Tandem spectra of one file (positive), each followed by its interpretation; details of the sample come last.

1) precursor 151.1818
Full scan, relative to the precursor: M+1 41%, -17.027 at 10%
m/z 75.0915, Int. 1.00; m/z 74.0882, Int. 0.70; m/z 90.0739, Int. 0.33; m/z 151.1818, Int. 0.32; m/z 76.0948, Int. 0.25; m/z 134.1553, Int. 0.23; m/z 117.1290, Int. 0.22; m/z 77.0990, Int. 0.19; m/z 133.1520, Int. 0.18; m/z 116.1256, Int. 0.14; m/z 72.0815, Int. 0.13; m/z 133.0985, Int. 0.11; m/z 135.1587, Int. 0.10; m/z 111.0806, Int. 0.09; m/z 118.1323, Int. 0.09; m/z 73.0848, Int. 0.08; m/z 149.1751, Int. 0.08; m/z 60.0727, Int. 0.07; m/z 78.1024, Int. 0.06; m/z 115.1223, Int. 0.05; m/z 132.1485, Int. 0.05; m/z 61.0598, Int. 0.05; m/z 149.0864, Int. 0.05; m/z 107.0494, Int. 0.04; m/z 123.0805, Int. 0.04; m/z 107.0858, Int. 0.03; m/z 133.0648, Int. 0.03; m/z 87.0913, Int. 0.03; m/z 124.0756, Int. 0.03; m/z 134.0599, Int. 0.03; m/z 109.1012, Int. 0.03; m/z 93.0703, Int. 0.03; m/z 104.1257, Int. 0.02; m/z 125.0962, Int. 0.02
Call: Neutral losses: NH3 to 134.1553. tR 1142 s. Collision energy 30.

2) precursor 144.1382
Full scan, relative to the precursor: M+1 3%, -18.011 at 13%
m/z 86.0606, Int. 1.00 <C4H8NO+ (C4H10 lost)>; m/z 100.1124, Int. 0.72 <C6H14N+ (C2H4O lost)>; m/z 128.0819, Int. 0.40; m/z 72.0815, Int. 0.35 <C4H10N+ (C4H8O lost)>; m/z 60.0565, Int. 0.18; m/z 120.0237, Int. 0.11; m/z 58.0660, Int. 0.08 <C3H8N+ (C5H10O lost)>; m/z 144.1381, Int. 0.04 <C8H18NO+ (precursor)>; m/z 85.0653, Int. 0.03; m/z 98.0968, Int. 0.03; m/z 101.1158, Int. 0.03; m/z 86.0970, Int. 0.02; m/z 98.0604, Int. 0.02; m/z 100.0219, Int. 0.02
Call: C8H18NO+; most likely C8H17NO as [M+H]+. No structure assigned. tR 1146 s. Collision energy 30.

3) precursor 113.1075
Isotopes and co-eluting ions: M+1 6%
m/z 70.0659, Int. 1.00 <C4H8N+ (C2H5N lost)>; m/z 96.0812, Int. 0.75 <C6H10N+ (NH3 lost)>; m/z 113.1075, Int. 0.66 <C6H13N2+ (precursor)>; m/z 111.0919, Int. 0.53; m/z 72.0815, Int. 0.25 <C4H10N+ (C2H3N lost)>; m/z 58.0660, Int. 0.12 <C3H8N+ (C3H5N lost)>; m/z 111.0808, Int. 0.09; m/z 68.0502, Int. 0.09 <C4H6N+ (C2H7N lost)>; m/z 95.0608, Int. 0.08; m/z 97.0764, Int. 0.08 <C5H9N2+ (CH4 lost)>; m/z 97.0652, Int. 0.07; m/z 69.0706, Int. 0.06 <C5H9+ (CH4N2 lost)>; m/z 56.0503, Int. 0.06 <C3H6N+ (C3H7N lost)>; m/z 55.0551, Int. 0.05 <C4H7+ (C2H6N2 lost)>; m/z 86.0606, Int. 0.05; m/z 71.0692, Int. 0.05; m/z 97.0845, Int. 0.03; m/z 84.0813, Int. 0.03; m/z 79.0549, Int. 0.03; m/z 95.0495, Int. 0.03; m/z 94.0656, Int. 0.03; m/z 67.0550, Int. 0.03; m/z 81.0579, Int. 0.02
Call: C6H13N2+; most likely C6H12N2 as [M+H]+. No structure assigned. tR 1158 s. Collision energy 30.

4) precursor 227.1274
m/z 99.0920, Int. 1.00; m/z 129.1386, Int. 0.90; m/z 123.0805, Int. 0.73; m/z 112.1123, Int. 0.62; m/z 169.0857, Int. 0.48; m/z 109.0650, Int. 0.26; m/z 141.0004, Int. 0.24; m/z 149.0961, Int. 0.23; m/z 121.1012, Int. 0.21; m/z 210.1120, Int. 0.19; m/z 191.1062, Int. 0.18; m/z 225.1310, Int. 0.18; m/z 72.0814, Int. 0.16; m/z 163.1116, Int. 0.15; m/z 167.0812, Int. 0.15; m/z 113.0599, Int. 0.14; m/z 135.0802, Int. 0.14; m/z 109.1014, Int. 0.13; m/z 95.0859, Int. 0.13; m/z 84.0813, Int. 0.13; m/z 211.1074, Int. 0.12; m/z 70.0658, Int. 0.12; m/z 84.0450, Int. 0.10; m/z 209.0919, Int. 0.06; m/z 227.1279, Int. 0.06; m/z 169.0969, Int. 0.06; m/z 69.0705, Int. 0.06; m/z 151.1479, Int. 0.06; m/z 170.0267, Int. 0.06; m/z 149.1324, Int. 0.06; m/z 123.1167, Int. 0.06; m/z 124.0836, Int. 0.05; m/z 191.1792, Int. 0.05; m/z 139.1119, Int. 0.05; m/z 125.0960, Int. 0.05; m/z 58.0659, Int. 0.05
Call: Fragments with one fitting formula: 151.1479 C11H19+, 149.1324 C11H17+, 149.0961 C10H13O+, 123.1167 C9H15+, 123.0805 C8H11O+, 121.1012 C9H13+, 113.0599 C6H9O2+, 109.1014 C8H13+, 109.0650 C7H9O+, 99.0920 C5H11N2+, 95.0859 C7H11+, 84.0813 C5H10N+, 72.0814 C4H10N+, 70.0658 C4H8N+, 69.0705 C5H9+. The spectrum may be mixed. tR 1171 s. Collision energy 30.

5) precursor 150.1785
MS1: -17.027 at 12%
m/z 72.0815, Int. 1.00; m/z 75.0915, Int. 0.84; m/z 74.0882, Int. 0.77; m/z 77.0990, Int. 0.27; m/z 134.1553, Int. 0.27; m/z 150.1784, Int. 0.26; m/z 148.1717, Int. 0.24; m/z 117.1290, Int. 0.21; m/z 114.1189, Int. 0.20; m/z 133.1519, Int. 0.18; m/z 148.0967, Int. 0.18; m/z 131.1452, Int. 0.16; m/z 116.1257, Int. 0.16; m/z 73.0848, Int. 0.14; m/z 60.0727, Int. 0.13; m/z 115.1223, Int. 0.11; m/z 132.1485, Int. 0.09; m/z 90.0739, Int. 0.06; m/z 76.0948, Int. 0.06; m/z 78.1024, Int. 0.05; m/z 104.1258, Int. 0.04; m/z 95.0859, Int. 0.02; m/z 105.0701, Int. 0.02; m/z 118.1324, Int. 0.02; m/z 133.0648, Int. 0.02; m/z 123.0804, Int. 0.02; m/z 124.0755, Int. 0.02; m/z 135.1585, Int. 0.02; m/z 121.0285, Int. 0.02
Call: Neutral losses: NH3 to 133.1519. tR 1172 s. Collision energy 30.

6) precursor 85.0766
m/z 85.0765, Int. 1.00 <C4H9N2+ (precursor)>; m/z 68.0502, Int. 1.00 <C4H6N+ (NH3 lost)>; m/z 69.0706, Int. 0.37; m/z 83.0609, Int. 0.27; m/z 56.0503, Int. 0.18 <C3H6N+ (CH3N lost)>; m/z 58.0660, Int. 0.16 <C3H8N+ (HCN lost)>; m/z 57.0343, Int. 0.07; m/z 57.0581, Int. 0.07; m/z 67.0550, Int. 0.06; m/z 55.0551, Int. 0.06; m/z 69.0342, Int. 0.06; m/z 53.0031, Int. 0.06; m/z 69.0535, Int. 0.05; m/z 68.0250, Int. 0.04
Call: Ion formula probably C4H9N2+. tR 1174 s. Collision energy 30.

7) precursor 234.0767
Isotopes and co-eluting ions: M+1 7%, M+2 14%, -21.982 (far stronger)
m/z 144.9929, Int. 1.00 <C3H6NaO3S+ (C4H11NO lost)>; m/z 234.0770, Int. 0.58 <C7H17NNaO4S+ (precursor)>; m/z 112.0736, Int. 0.17 <C4H11NNaO+ (C3H6O3S lost)>; m/z 120.9724, Int. 0.13; m/z 72.0815, Int. 0.05 <C4H10N+ (C3H7NaO4S lost)>; m/z 145.9963, Int. 0.04; m/z 165.0638, Int. 0.03; m/z 163.0034, Int. 0.03; m/z 101.0600, Int. 0.03; m/z 88.0223, Int. 0.02; m/z 188.1293, Int. 0.02; m/z 134.0849, Int. 0.02; m/z 214.1305, Int. 0.02
Call: C7H17NNaO4S+; most likely C7H17NO4S as [M+Na]+. No structure assigned. tR 1179 s. Collision energy 30.
Structure candidates for C7H17NO4S [M+Na]+, most likely first: C[N+](C)(CCO)CCCS(=O)(=O)[O-], p=49%; not listed, p=51%

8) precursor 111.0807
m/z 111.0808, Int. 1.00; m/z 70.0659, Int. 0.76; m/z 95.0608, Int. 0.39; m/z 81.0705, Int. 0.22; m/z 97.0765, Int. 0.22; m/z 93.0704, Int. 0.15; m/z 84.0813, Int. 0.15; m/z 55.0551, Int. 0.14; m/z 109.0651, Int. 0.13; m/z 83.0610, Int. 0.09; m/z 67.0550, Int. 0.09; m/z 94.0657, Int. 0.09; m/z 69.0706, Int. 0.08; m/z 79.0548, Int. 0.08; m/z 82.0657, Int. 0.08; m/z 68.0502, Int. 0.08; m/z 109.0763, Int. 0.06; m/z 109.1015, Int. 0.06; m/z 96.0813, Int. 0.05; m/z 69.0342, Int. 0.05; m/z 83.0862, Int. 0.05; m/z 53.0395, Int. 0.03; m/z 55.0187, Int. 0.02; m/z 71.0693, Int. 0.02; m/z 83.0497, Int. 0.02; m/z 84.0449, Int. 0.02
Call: Fragments with one fitting formula: 109.0651 C7H9O+, 97.0765 C5H9N2+, 95.0608 C5H7N2+, 93.0704 C7H9+, 83.0862 C6H11+, 83.0610 C4H7N2+, 82.0657 C5H8N+, 81.0705 C6H9+, 79.0548 C6H7+, 69.0342 C4H5O+. The spectrum may be mixed. tR 1180 s. Collision energy 30.

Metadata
Organism or sample type: Mus musculus gut microbiota
Acquired on: Thermo Q Exactive Orbitrap
Study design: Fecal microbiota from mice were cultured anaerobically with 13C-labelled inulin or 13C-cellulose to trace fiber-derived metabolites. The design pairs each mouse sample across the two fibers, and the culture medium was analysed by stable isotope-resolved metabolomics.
Sample: method: HILIC positive mode; material: culture medium of fecal microbiota; time: 24 h; dose: 4 g/L; treatment: 13C-inulin
Dataset: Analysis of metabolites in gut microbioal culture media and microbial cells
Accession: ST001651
